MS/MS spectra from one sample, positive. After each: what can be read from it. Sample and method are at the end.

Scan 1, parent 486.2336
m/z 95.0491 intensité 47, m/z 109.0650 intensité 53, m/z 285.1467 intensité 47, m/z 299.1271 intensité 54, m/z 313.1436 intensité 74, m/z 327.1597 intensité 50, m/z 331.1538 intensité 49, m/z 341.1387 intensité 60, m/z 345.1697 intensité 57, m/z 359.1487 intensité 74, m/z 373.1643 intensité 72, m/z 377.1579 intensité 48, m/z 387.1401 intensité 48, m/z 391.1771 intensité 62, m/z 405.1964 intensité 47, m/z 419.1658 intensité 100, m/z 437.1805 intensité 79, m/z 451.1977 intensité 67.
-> C23H36NO10+; most likely C23H32O10 as [M+NH4]+. No structure assigned. It comes off at 453 s.
Fragment ions: 95.0491 = C6H7O+ | 109.0650 = C7H9O+ | 327.1597 = C20H23O4+ (loss of C3H13NO6) | 341.1387 = C20H21O5+ (loss of C3H15NO5) | 345.1697 = C20H25O5+ (loss of C3H11NO5) | 359.1487 = C20H23O6+ (loss of C3H13NO4) | 373.1643 = C21H25O6+ (loss of C2H11NO4) | 437.1805 = C22H29O9+ (loss of CH7NO) | 451.1977 = C23H31O9+ (loss of H2O + NH3)

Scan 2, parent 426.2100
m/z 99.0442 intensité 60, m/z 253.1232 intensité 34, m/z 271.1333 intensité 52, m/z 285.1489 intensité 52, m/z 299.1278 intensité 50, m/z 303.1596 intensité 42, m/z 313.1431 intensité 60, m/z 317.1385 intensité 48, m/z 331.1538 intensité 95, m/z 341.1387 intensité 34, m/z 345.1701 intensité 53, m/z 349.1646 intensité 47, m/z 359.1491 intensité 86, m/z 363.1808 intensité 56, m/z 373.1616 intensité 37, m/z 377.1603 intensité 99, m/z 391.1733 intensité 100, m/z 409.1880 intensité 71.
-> Losses from the precursor: H2O + NH3 to 391.1733. Fragments with one fitting formula: 99.0442 C5H7O2+. No confident formula. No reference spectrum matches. It comes off at 451 s.

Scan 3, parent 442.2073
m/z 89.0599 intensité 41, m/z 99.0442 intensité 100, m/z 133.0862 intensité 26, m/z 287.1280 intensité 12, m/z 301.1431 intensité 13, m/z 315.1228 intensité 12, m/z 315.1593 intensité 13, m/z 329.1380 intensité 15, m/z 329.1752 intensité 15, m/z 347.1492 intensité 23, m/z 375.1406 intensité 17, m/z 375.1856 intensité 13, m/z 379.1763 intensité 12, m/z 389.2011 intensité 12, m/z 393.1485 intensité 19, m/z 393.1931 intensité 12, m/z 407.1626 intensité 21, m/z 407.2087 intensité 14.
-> C21H32NO9+; most likely C21H28O9 as [M+NH4]+. No structure assigned. This scan alone may not settle the call. It comes off at 438 s.
Fragment ions: 89.0599 = C4H9O2+ | 99.0442 = C5H7O2+ | 133.0862 = C6H13O3+ | 301.1431 = C18H21O4+ (loss of C3H11NO5) | 315.1228 = C18H19O5+ (loss of C3H13NO4) | 315.1593 = C19H23O4+ (loss of C2H9NO5) | 329.1380 = C19H21O5+ (loss of C2H11NO4) | 329.1752 = C20H25O4+ (loss of CH7NO5) | 347.1492 = C19H23O6+ (loss of C2H9NO3) | 379.1763 = C20H27O7+ (loss of CH5NO2)

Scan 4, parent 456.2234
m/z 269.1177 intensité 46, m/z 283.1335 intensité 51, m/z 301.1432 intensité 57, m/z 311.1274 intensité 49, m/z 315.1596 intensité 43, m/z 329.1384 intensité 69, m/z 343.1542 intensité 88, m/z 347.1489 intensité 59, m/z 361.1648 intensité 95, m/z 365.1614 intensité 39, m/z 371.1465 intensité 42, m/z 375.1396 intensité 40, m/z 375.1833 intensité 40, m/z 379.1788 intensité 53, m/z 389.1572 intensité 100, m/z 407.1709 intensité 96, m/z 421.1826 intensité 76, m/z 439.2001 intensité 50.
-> C22H34NO9+; most likely C22H30O9 as [M+NH4]+. No structure assigned. It comes off at 457 s.

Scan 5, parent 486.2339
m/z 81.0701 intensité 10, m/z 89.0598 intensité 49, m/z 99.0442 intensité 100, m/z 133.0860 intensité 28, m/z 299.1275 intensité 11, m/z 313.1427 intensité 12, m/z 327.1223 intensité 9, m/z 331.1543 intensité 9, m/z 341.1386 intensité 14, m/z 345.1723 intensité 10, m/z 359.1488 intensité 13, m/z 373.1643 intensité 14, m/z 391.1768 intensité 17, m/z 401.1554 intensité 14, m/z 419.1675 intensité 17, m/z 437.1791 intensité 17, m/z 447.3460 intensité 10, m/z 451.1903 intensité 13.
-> C23H36NO10+; most likely C23H32O10 as [M+NH4]+. No structure assigned. It comes off at 443 s.
Fragment ions: 81.0701 = C6H9+ | 89.0598 = C4H9O2+ | 99.0442 = C5H7O2+ | 133.0860 = C6H13O3+ | 341.1386 = C20H21O5+ (loss of C3H15NO5) | 359.1488 = C20H23O6+ (loss of C3H13NO4) | 373.1643 = C21H25O6+ (loss of C2H11NO4)

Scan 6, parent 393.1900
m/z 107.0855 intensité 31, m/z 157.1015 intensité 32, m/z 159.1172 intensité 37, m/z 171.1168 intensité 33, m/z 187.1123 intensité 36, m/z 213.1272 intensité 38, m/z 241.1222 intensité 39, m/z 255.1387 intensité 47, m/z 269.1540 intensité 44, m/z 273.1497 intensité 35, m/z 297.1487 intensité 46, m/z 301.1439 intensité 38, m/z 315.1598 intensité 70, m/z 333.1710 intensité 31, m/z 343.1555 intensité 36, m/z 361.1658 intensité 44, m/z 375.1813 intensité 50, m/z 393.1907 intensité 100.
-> C21H29O7+; most likely C21H28O7 as [M+H]+. No structure assigned. It comes off at 468 s.
Fragment ions: 107.0855 = C8H11+ | 157.1015 = C12H13+ | 159.1172 = C12H15+ | 171.1168 = C13H15+ | 187.1123 = C13H15O+ | 213.1272 = C15H17O+ (loss of C6H12O6) | 241.1222 = C16H17O2+ (loss of C5H12O5) | 255.1387 = C17H19O2+ (loss of C4H10O5) | 269.1540 = C18H21O2+ (loss of C3H8O5) | 273.1497 = C17H21O3+ (loss of C4H8O4) | 297.1487 = C19H21O3+ (loss of C2H8O4) | 301.1439 = C18H21O4+ (loss of C3H8O3) | 315.1598 = C19H23O4+ (loss of C2H6O3) | 333.1710 = C19H25O5+ (loss of C2H4O2) | 361.1658 = C20H25O6+ (loss of CH4O) | 375.1813 = C21H27O6+ (loss of H2O) | 393.1907 = C21H29O7+ (precursor)

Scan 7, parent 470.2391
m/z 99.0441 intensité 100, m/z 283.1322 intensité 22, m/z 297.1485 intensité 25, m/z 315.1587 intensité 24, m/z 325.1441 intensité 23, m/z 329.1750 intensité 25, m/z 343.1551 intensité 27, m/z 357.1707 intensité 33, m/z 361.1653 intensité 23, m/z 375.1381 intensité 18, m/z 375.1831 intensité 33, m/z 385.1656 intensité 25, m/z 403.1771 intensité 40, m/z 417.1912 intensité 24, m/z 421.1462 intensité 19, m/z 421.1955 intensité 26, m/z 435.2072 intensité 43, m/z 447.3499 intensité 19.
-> C23H36NO9+; most likely C23H32O9 as [M+NH4]+. No structure assigned. It comes off at 451 s.

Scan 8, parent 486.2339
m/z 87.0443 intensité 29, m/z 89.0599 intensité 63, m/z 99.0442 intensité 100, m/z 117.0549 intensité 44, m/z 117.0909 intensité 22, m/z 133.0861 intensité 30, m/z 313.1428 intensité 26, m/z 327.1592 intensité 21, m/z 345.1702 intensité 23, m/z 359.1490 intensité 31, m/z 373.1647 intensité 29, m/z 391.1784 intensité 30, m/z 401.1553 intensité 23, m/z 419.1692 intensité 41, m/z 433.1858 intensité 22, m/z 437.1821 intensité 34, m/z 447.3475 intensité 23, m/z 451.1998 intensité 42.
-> C23H36NO10+; most likely C23H32O10 as [M+NH4]+. No structure assigned. It comes off at 429 s.
Fragment ions: 87.0443 = C4H7O2+ | 89.0599 = C4H9O2+ | 99.0442 = C5H7O2+ | 117.0549 = C5H9O3+ | 117.0909 = C6H13O2+ | 133.0861 = C6H13O3+ | 327.1592 = C20H23O4+ (loss of C3H13NO6) | 345.1702 = C20H25O5+ (loss of C3H11NO5) | 359.1490 = C20H23O6+ (loss of C3H13NO4) | 373.1647 = C21H25O6+ (loss of C2H11NO4) | 433.1858 = C23H29O8+ (loss of 2 H2O + NH3) | 437.1821 = C22H29O9+ (loss of CH7NO)

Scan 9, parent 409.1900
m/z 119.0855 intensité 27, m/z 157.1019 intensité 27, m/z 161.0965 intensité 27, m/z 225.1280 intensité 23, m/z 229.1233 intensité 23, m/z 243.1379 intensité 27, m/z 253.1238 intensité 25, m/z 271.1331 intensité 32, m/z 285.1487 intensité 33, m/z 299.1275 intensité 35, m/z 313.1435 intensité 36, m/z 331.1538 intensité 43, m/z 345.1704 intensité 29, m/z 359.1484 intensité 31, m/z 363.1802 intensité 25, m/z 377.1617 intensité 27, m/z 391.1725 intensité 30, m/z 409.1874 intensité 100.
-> Probably not a sample metabolite as such: calcium adduct ion, CaC17H36NO5Cl+. It comes off at 436 s.

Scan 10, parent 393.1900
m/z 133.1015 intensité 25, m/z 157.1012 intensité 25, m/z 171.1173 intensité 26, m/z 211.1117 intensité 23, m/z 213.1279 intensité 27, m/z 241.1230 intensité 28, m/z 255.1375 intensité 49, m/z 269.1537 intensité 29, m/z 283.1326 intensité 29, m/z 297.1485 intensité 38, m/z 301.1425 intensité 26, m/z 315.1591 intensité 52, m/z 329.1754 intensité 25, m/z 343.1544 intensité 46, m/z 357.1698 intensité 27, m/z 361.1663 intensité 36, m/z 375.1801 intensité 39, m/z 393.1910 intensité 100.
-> C21H29O7+; most likely C21H28O7 as [M+H]+. No structure assigned. It comes off at 456 s.
Fragment ions: 133.1015 = C10H13+ | 157.1012 = C12H13+ | 171.1173 = C13H15+ | 211.1117 = C15H15O+ (loss of C6H14O6) | 213.1279 = C15H17O+ (loss of C6H12O6) | 241.1230 = C16H17O2+ (loss of C5H12O5) | 255.1375 = C17H19O2+ (loss of C4H10O5) | 269.1537 = C18H21O2+ (loss of C3H8O5) | 283.1326 = C18H19O3+ (loss of C3H10O4) | 297.1485 = C19H21O3+ (loss of C2H8O4) | 315.1591 = C19H23O4+ (loss of C2H6O3) | 329.1754 = C20H25O4+ (loss of CH2O2 + H2O) | 343.1544 = C20H23O5+ (loss of CH6O2) | 357.1698 = C21H25O5+ (loss of 2 H2O) | 375.1801 = C21H27O6+ (loss of H2O) | 393.1910 = C21H29O7+ (precursor)

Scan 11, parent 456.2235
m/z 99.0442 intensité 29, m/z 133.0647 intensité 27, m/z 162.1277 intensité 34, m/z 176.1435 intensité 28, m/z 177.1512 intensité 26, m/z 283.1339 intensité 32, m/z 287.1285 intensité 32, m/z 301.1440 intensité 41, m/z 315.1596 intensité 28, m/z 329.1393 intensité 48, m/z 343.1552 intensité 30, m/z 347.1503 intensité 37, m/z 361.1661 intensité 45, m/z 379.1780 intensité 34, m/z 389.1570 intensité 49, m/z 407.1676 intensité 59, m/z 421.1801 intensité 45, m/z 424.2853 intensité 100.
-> Composition C22H34NO9+; not identified further. It comes off at 477 s.

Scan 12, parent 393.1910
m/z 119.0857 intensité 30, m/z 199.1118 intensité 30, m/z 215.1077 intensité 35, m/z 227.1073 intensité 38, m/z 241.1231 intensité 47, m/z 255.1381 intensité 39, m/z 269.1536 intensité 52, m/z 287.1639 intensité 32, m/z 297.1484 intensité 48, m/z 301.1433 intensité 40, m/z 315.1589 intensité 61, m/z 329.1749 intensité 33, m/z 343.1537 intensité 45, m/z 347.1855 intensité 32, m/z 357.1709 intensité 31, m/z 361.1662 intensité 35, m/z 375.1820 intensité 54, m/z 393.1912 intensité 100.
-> C21H29O7+; most likely C21H28O7 as [M+H]+. No structure assigned. It comes off at 432 s.
Fragment ions: 119.0857 = C9H11+ | 199.1118 = C14H15O+ (loss of C7H14O6) | 215.1077 = C14H15O2+ (loss of C7H14O5) | 227.1073 = C15H15O2+ (loss of C6H14O5) | 241.1231 = C16H17O2+ (loss of C5H12O5) | 255.1381 = C17H19O2+ (loss of C4H10O5) | 269.1536 = C18H21O2+ (loss of C3H8O5) | 287.1639 = C18H23O3+ (loss of C3H6O4) | 297.1484 = C19H21O3+ (loss of C2H8O4) | 301.1433 = C18H21O4+ (loss of C3H8O3) | 315.1589 = C19H23O4+ (loss of C2H6O3) | 329.1749 = C20H25O4+ (loss of CH2O2 + H2O) | 343.1537 = C20H23O5+ (loss of CH6O2) | 347.1855 = C20H27O5+ (loss of CH2O2) | 357.1709 = C21H25O5+ (loss of 2 H2O) | 393.1912 = C21H29O7+ (precursor)

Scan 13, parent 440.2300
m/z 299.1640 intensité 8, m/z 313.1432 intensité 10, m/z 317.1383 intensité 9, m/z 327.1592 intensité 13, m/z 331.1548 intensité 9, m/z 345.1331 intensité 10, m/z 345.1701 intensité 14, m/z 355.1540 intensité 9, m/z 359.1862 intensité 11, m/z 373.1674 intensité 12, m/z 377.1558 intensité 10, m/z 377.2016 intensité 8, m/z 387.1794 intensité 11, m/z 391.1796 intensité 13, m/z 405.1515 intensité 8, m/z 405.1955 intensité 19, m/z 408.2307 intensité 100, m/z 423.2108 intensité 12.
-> C22H34NO8+; most likely C22H30O8 as [M+NH4]+. No structure assigned. Some main peaks are unassigned, so the spectrum may be mixed. It comes off at 430 s.

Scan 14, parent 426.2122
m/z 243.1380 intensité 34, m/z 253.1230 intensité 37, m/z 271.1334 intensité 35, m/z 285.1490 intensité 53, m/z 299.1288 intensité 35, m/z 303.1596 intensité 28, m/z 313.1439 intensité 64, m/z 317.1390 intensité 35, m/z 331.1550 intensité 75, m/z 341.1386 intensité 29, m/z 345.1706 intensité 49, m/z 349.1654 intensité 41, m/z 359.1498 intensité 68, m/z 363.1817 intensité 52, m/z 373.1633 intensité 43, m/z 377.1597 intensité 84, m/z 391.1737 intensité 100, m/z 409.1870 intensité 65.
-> C21H32NO8+; most likely C21H28O8 as [M+NH4]+. No structure assigned. It comes off at 438 s.
Fragment ions: 243.1380 = C16H19O2+ (loss of C5H13NO6) | 285.1490 = C18H21O3+ (loss of C3H11NO5) | 299.1288 = C18H19O4+ (loss of C3H13NO4) | 303.1596 = C18H23O4+ (loss of C3H9NO4) | 313.1439 = C19H21O4+ (loss of C2H11NO4) | 317.1390 = C18H21O5+ (loss of C3H11NO3) | 331.1550 = C19H23O5+ (loss of C2H9NO3) | 341.1386 = C20H21O5+ (loss of CH11NO3) | 345.1706 = C20H25O5+ (loss of CH7NO3) | 349.1654 = C19H25O6+ (loss of C2H7NO2) | 359.1498 = C20H23O6+ (loss of CH9NO2) | 363.1817 = C20H27O6+ (loss of CH5NO2) | 377.1597 = C20H25O7+ (loss of CH7NO) | 409.1870 = C21H29O8+ (loss of NH3)

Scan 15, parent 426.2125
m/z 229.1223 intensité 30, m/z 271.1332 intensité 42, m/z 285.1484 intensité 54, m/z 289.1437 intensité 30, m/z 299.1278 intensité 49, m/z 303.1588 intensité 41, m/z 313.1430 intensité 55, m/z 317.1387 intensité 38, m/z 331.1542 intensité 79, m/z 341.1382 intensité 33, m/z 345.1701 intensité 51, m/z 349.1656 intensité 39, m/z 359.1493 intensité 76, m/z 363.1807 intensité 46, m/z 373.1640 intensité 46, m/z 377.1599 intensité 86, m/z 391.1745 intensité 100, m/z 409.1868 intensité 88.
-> C21H32NO8+; most likely C21H28O8 as [M+NH4]+. No structure assigned. It comes off at 444 s.
Fragment ions: 229.1223 = C15H17O2+ (loss of C6H15NO6) | 285.1484 = C18H21O3+ (loss of C3H11NO5) | 289.1437 = C17H21O4+ (loss of C4H11NO4) | 299.1278 = C18H19O4+ (loss of C3H13NO4) | 303.1588 = C18H23O4+ (loss of C3H9NO4) | 313.1430 = C19H21O4+ (loss of C2H11NO4) | 317.1387 = C18H21O5+ (loss of C3H11NO3) | 331.1542 = C19H23O5+ (loss of C2H9NO3) | 341.1382 = C20H21O5+ (loss of CH11NO3) | 345.1701 = C20H25O5+ (loss of CH7NO3) | 349.1656 = C19H25O6+ (loss of C2H7NO2) | 359.1493 = C20H23O6+ (loss of CH9NO2) | 363.1807 = C20H27O6+ (loss of CH5NO2) | 373.1640 = C21H25O6+ (loss of 2 H2O + NH3) | 377.1599 = C20H25O7+ (loss of CH7NO) | 409.1868 = C21H29O8+ (loss of NH3)

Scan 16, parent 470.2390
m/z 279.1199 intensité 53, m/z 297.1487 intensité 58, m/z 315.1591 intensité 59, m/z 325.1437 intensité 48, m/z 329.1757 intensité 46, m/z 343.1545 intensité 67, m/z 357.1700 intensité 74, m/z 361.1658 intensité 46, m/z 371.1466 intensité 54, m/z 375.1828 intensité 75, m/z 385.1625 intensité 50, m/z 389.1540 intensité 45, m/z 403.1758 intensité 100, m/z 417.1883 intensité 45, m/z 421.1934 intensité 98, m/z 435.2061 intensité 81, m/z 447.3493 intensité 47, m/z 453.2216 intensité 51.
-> Composition C23H36NO9+; not identified further. It comes off at 465 s.

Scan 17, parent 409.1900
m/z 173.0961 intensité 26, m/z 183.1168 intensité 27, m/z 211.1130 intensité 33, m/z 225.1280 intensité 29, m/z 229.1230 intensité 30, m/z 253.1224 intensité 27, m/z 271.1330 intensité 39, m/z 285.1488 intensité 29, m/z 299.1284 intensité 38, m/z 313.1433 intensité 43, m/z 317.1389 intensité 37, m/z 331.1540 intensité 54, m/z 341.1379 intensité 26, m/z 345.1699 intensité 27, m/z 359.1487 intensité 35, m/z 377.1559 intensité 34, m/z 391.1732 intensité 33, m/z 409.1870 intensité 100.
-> Probably not a sample metabolite as such: calcium adduct ion, CaC17H36NO5Cl+. It comes off at 454 s.

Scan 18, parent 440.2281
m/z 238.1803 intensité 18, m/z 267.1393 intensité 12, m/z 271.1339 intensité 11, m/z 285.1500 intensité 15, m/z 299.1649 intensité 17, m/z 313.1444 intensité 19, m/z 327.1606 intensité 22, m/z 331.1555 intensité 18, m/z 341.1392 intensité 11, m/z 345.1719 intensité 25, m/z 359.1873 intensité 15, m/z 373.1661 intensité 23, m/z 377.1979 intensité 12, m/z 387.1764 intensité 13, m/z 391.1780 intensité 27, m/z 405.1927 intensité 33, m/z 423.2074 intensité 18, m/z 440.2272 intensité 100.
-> Composition C22H34NO8+; not identified further. It comes off at 473 s.

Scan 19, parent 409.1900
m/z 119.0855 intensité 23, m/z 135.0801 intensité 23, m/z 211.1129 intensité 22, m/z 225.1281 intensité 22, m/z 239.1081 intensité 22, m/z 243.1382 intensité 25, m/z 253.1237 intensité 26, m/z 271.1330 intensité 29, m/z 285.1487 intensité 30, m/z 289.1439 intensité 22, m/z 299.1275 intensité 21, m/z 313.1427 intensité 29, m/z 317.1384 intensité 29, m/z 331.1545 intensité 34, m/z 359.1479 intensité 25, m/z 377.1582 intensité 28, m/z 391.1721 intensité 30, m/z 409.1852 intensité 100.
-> Probably not a sample metabolite as such: calcium adduct ion, CaC17H36NO5Cl+. It comes off at 467 s.

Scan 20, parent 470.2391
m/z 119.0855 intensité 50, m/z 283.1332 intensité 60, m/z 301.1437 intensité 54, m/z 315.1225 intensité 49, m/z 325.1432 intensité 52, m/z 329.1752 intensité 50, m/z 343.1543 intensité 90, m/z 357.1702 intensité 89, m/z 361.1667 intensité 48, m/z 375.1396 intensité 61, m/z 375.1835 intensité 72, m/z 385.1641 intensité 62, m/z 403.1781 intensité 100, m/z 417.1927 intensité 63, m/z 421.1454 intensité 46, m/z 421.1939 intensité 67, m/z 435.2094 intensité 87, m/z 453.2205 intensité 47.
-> C23H36NO9+; most likely C23H32O9 as [M+NH4]+. No structure assigned. It comes off at 445 s.

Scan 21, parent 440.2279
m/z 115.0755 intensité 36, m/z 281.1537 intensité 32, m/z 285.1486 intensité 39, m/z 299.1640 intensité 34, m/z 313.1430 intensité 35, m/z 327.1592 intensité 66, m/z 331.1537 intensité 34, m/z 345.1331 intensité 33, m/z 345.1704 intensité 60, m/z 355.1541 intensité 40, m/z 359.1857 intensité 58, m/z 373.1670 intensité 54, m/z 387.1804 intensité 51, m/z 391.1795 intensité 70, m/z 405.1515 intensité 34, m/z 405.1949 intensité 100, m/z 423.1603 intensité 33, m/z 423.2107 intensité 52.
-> C22H34NO8+; most likely C22H30O8 as [M+NH4]+. No structure assigned. It comes off at 441 s.
Fragment ions: 115.0755 = C6H11O2+ | 281.1537 = C19H21O2+ (loss of C3H13NO6) | 299.1640 = C19H23O3+ (loss of C3H11NO5) | 313.1430 = C19H21O4+ (loss of C3H13NO4) | 327.1592 = C20H23O4+ (loss of C2H11NO4) | 331.1537 = C19H23O5+ (loss of C3H11NO3) | 345.1331 = C19H21O6+ (loss of C3H13NO2) | 345.1704 = C20H25O5+ (loss of C2H9NO3) | 355.1541 = C21H23O5+ (loss of CH11NO3) | 359.1857 = C21H27O5+ (loss of CH7NO3) | 387.1804 = C22H27O6+ (loss of 2 H2O + NH3)

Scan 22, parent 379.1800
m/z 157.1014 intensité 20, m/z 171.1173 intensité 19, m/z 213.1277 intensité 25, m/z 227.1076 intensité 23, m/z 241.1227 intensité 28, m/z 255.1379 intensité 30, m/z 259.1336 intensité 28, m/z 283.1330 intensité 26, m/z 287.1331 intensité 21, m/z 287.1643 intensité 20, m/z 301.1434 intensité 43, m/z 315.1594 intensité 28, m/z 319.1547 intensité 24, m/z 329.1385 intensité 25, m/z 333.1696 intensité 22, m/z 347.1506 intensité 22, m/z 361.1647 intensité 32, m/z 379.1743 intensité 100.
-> Probably not a sample metabolite as such: calcium adduct ion, CaC16H34NO4Cl+. It comes off at 444 s.

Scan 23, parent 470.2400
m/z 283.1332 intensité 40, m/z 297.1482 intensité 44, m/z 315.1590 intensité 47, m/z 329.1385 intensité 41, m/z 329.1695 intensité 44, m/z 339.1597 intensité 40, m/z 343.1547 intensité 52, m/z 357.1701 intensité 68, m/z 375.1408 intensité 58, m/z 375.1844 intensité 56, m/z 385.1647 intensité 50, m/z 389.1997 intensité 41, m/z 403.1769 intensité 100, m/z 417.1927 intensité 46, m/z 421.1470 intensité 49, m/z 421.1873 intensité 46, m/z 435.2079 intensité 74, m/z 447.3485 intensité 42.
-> C23H36NO9+; most likely C23H32O9 as [M+NH4]+. No structure assigned. It comes off at 439 s.

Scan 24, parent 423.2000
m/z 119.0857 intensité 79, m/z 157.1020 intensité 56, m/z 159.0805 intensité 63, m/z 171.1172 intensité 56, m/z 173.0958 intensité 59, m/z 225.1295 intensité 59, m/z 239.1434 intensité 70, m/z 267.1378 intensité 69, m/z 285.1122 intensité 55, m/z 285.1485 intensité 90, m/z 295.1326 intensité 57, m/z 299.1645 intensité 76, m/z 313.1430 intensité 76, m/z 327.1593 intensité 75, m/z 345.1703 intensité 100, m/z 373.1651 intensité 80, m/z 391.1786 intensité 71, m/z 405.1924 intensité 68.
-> C22H31O8+; most likely C22H30O8 as [M+H]+. No structure assigned. It comes off at 459 s.
Fragment ions: 119.0857 = C9H11+ | 157.1020 = C12H13+ | 159.0805 = C11H11O+ | 171.1172 = C13H15+ | 173.0958 = C12H13O+ | 239.1434 = C17H19O+ (loss of C5H12O7) | 285.1485 = C18H21O3+ (loss of C4H10O5) | 295.1326 = C19H19O3+ (loss of C3H12O5) | 299.1645 = C19H23O3+ (loss of C3H8O5) | 313.1430 = C19H21O4+ (loss of C3H10O4) | 327.1593 = C20H23O4+ (loss of C2H8O4) | 345.1703 = C20H25O5+ (loss of C2H6O3) | 373.1651 = C21H25O6+ (loss of CH6O2) | 405.1924 = C22H29O7+ (loss of H2O)

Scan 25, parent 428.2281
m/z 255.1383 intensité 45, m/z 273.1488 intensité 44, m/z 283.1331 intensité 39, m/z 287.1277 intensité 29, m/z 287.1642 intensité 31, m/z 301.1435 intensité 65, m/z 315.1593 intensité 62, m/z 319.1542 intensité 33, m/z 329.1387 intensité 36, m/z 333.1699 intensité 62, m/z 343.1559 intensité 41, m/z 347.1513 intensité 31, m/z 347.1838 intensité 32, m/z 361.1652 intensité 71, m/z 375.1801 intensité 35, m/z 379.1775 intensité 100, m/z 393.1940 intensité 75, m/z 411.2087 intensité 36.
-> C21H34NO8+; most likely C21H30O8 as [M+NH4]+. No structure assigned. It comes off at 462 s.
Fragment ions: 283.1331 = C18H19O3+ (loss of C3H15NO5) | 287.1642 = C18H23O3+ (loss of C3H11NO5) | 301.1435 = C18H21O4+ (loss of C3H13NO4) | 315.1593 = C19H23O4+ (loss of C2H11NO4) | 319.1542 = C18H23O5+ (loss of C3H11NO3) | 329.1387 = C19H21O5+ (loss of C2H13NO3) | 333.1699 = C19H25O5+ (loss of C2H9NO3) | 361.1652 = C20H25O6+ (loss of CH9NO2) | 375.1801 = C21H27O6+ (loss of 2 H2O + NH3)

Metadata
Source given for the study: environmental samples
Instrument: Q Exactive
Study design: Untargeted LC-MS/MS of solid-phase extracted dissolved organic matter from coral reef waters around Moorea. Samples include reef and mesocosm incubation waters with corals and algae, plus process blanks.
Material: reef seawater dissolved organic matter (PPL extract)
Setting: coral reef, Moorea
Extract: solid-phase extraction (PPL)
Title: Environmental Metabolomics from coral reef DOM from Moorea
